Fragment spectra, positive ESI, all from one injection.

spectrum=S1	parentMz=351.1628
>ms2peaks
127.114:14 145.105:15[C8H17S+] 157.100:18[C12H13+] 197.132:30[C15H17+] 253.193:100[C19H25+ (loss of H2O4S)]
254.197:21 293.172:16[C17H25O4+ (loss of C2H2S)] 335.217:15 349.200:15 351.162:36[C19H27O4S+ (precursor)]
$$$$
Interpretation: Ion formula probably C19H27O4S+. (p = 0.69). Eluted at 233 s.

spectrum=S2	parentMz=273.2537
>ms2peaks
95.086:15[C7H11+] 161.129:26[C7H17N2O2+] 199.149:14 201.164:18 212.201:100[C13H26NO+ (loss of C2H7NO)]
213.165:15 213.205:15 215.174:13[C11H23N2O2+ (loss of C4H10)] 255.211:72 273.255:78[C15H33N2O2+ (precursor)]
$$$$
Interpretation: Ion formula probably C15H33N2O2+. This scan alone may not settle the call. (p = 0.77). Eluted at 247 s.

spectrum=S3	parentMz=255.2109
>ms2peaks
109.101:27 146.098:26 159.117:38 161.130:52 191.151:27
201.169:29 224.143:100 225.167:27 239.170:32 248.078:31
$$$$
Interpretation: Unassigned. Eluted at 225 s.

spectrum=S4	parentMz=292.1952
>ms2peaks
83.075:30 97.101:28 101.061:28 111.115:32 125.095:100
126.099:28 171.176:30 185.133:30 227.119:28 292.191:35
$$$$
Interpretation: Fragments with one fitting formula: 171.176 C11H23O+, 111.115 C8H15+, 97.101 C7H13+. Eluted at 241 s.

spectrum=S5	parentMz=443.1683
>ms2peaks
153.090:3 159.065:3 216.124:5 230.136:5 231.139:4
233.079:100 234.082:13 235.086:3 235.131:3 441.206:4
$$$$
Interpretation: Ion formula probably C22H28NaO8+. This scan alone may not settle the call. (p = 0.71). Eluted at 197 s.

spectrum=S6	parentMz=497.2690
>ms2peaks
161.098:10[C11H13O+] 189.034:15 262.126:14 280.139:9[C15H22NO2S+] 301.256:11
319.227:14 383.162:52[C18H27N2O5S+] 384.163:19 385.176:14[C18H29N2O5S+] 497.268:100[C25H41N2O6S+ (precursor)]
$$$$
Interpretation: [M+H]+ of C25H40N2O6S; a weak lead is LTD4, CCCCCC=CCC=CC=CC=CC(SCC(N)C(=O)NCC(=O)O)C(O)CCCC(=O)O or something close to it. This scan alone may not settle the call. (p = 0.51). Eluted at 254 s.
Candidates for C25H40N2O6S [M+H]+, with the chance of each: 0.51 LTD4, CCCCCC=CCC=CC=CC=CC(SCC(N)C(=O)NCC(=O)O)C(O)CCCC(=O)O; 0.06 14,15-LTD4 (LMFA03020032), CCCCCC(O)C(C=CC=CC=CCC=CCCCC(=O)O)SCC(N)C(=O)NCC(=O)O; 0.43 none of these

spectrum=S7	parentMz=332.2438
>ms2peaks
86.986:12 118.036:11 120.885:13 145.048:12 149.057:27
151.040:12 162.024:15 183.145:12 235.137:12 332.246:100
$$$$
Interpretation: Ion formula probably C17H34NO5+. This scan alone may not settle the call. Eluted at 224 s.

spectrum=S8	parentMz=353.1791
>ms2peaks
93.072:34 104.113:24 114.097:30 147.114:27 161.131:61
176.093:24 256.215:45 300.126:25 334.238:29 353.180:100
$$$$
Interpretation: Ion formula probably C19H29O4S+. This ion alone may not settle the call. Much of the strong signal is not assigned to this ion. Eluted at 254 s.

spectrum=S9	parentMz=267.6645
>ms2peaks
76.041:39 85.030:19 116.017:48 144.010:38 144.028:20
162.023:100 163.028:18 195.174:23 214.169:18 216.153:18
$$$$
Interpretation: Unassigned. Eluted at 228 s.

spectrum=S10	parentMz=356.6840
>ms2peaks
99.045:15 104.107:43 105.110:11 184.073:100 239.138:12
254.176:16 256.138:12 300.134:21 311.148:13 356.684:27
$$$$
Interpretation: Fragments with one fitting formula: 104.107 C5H14NO+. Commonly read as 104.107 (choline), though other structures fit. Eluted at 215 s.

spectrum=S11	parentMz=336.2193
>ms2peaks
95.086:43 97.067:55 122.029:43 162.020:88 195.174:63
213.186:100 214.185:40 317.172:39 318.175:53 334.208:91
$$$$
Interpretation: Formula candidates: C16H34NO4S+, score 0.09. Eluted at 213 s.

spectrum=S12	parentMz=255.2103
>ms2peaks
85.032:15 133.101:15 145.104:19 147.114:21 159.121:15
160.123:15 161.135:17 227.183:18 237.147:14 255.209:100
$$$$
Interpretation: Ion formula probably C19H27+. This ion alone may not settle the call. Much of the strong signal is not assigned to this ion. Eluted at 261 s.

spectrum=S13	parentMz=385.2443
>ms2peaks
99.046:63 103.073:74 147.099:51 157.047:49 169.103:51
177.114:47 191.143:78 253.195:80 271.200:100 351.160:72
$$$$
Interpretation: Ion formula probably C17H37O9+. This scan alone may not settle the call. Eluted at 236 s.

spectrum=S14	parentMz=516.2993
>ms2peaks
139.074:38[C8H11O2+] 187.144:38 213.164:30[C16H21+] 319.244:43 337.250:41[C24H33O+]
338.258:27 462.270:80[C26H40NO4S+ (loss of 3 H2O)] 463.267:43 480.277:100[C26H42NO5S+ (loss of 2 H2O)] 498.290:31[C26H44NO6S+ (loss of H2O)]
$$$$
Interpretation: [M+H]+ of C26H45NO7S; a weak lead is Taurocholic acid, CC(CCC(=O)NCCS(=O)(=O)O)C1CCC2C3C(O)CC4CC(O)CCC4(C)C3CC(O)C12C or something close to it. Likely class: Steroids and steroid derivatives. (p = 0.54). Eluted at 237 s.

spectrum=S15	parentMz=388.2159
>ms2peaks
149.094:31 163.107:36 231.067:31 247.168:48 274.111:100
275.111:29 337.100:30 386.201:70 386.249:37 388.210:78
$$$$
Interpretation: Formula candidates: C19H34NO5S+, score 0.43. Eluted at 221 s.

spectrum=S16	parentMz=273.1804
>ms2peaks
127.109:20 128.119:22 129.067:47[C5H9N2O2+] 130.050:100[C5H8NO3+] 130.084:26
131.056:31 147.079:44[C10H11O+] 169.086:29[C9H13O3+] 256.160:22 257.190:25
$$$$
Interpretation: [M+H]+ of C13H24N2O4; a weak lead is N-octanoylglutamine, CCCCCCCC(=O)NC(CCC(N)=O)C(=O)O or something close to it. Likely class: Carboxylic acids and derivatives. (p = 0.58). Eluted at 210 s.
Candidates for C13H24N2O4 [M+H]+, with the chance of each: 0.41 N-octanoylglutamine, CCCCCCCC(=O)NC(CCC(N)=O)C(=O)O; 0.59 none of these

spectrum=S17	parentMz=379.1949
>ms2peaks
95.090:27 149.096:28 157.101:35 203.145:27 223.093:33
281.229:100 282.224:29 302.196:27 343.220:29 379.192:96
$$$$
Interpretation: Neutral losses: HCl to 343.220. Eluted at 228 s.

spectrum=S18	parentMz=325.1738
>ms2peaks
76.020:10 110.089:14 123.051:11[C4H8N2NaO+] 151.052:12 161.104:10[C8H14N2Na+]
211.071:11 270.087:13 289.152:12 307.185:13 325.171:100[C14H26N2NaO5+ (precursor)]
$$$$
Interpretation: Ion C14H26N2NaO5+, likely [M+Na]+ of C14H26N2O5; structure open. This ion alone may not settle the call. (p = 0.74). Eluted at 190 s.

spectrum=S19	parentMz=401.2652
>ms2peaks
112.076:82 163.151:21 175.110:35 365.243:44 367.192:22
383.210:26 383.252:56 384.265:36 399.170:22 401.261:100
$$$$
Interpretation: Neutral losses: H2O to 383.252, 2 H2O to 365.243. Formula candidates: C20H37N2O6+, score 0.51. If right, neutral C20H36N2O6, [M+H]+. Under C20H37N2O6+: fragment formulas: 383.252 C20H35N2O5+, 365.243 C20H33N2O4+, 175.110 C12H15O+, 112.076 C6H10NO+. Eluted at 237 s.

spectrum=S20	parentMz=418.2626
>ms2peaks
95.086:25[C7H11+] 122.028:100[C3H8NO2S+] 137.133:31[C10H17+] 161.134:34[C12H17+] 179.143:75[C12H19O+]
197.155:40[C12H21O2+] 279.232:56[C18H31O2+] 297.244:24[C18H33O3+] 416.239:26 418.260:99[C21H40NO5S+ (precursor)]
$$$$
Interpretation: Ion C21H40NO5S+, likely [M+H]+ of C21H39NO5S; structure open. (p = 0.89). Eluted at 257 s.

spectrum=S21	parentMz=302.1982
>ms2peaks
101.071:34 129.067:65 130.051:100[C5H8NO3+] 137.133:22[C10H17+] 147.077:62
172.172:25[C10H22NO+] 245.177:27[C13H25O4+ (loss of C2H3NO)] 256.190:18[C14H26NO3+ (loss of CH2O2)] 283.203:18 284.185:61[C15H26NO4+ (loss of H2O)]
$$$$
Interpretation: Ion formula probably C15H28NO5+. (p = 0.82). Eluted at 243 s.
Candidates for C15H27NO5 [M+H]+, with the chance of each: 0.14 Glu-C10:0, CCCCCCCCCC(=O)NC(CCC(=O)O)C(=O)O; 0.86 none of these

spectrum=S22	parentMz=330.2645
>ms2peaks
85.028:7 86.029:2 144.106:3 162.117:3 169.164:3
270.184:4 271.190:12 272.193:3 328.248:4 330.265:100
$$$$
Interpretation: Ion formula probably C18H36NO4+. Eluted at 269 s.

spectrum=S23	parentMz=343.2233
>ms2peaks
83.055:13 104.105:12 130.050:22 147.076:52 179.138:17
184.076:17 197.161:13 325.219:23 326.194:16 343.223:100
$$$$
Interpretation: Neutral losses: NH3 to 326.194. Fragments with one fitting formula: 104.105 C5H14NO+. Commonly read as 104.105 (choline), though other structures fit. Eluted at 241 s.

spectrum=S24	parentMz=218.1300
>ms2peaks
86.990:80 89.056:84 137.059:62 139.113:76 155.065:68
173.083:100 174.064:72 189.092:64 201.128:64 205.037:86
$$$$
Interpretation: Fragments with one fitting formula: 139.113 C9H15O+. Eluted at 179 s.

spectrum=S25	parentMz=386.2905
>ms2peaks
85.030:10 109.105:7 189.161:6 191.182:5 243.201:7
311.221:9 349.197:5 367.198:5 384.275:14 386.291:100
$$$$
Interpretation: Ion formula probably C21H40NO5+. Eluted at 262 s.

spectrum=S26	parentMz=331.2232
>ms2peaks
83.087:25[C6H11+] 130.051:59[C5H8NO3+] 140.154:25 147.077:100[C5H11N2O3+] 167.141:38[C11H19O+]
184.171:26[C11H22NO+] 268.193:31[C15H26NO3+ (loss of CH5NO2)] 296.175:33 313.214:44[C16H29N2O4+ (loss of H2O)] 331.223:47[C16H31N2O5+ (precursor)]
$$$$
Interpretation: Ion C16H31N2O5+, likely [M+H]+ of C16H30N2O5; structure open. Likely class: Carboxylic acids and derivatives. This scan alone may not settle the call. (p = 0.79). Eluted at 240 s.

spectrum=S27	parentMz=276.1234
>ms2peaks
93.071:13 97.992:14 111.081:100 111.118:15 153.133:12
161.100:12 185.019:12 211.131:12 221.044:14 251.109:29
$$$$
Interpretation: Fragments with one fitting formula: 111.118 C8H15+, 93.071 C7H9+. Eluted at 170 s.

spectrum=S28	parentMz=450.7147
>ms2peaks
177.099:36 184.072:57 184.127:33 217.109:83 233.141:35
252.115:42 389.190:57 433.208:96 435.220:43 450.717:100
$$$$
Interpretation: No confident match or formula. Eluted at 208 s.

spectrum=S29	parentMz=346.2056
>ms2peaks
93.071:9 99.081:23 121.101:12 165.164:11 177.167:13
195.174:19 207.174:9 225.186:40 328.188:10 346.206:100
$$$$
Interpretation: Formula candidates: C17H32NO4S+, score 0.59. Under C17H32NO4S+: assigned ions: 225.186 C14H25O2+, 207.174 C14H23O+, 195.174 C13H23O+, 165.164 C12H21+, 121.101 C9H13+, 99.081 C6H11O+, 93.071 C7H9+. Eluted at 222 s.

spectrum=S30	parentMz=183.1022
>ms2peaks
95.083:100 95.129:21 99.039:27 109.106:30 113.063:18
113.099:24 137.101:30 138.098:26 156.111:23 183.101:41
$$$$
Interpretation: The ion is C10H15O3+. This scan alone may not settle the call. Much of the strong signal is not assigned to this ion. Eluted at 235 s.

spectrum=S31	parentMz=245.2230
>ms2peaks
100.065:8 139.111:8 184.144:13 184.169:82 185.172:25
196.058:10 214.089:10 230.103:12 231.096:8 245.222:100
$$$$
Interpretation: Unknown. Eluted at 199 s.

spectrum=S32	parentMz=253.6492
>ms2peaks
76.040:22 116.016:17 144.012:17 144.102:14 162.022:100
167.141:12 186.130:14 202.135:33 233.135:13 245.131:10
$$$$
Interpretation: Unassigned. Eluted at 191 s.

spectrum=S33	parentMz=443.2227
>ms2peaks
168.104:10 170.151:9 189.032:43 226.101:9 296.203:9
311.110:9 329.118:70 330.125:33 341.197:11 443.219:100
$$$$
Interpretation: Unknown. Eluted at 213 s.

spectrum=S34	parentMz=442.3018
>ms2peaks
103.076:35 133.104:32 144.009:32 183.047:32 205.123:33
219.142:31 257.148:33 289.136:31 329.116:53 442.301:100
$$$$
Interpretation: Ion formula probably C20H44NO9+. This spectrum alone may not be enough to confirm it. Much of the strong signal is not assigned to this ion. Eluted at 236 s.

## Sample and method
Organism or sample type: Homo sapiens
Acquired on: maXis
Sample: material: skin swab, armpit; method: reverse phase C18, positive ESI, Maxis Impact II; clinical group: healthy; time: Week 10
Data set: Lululemon clothes study
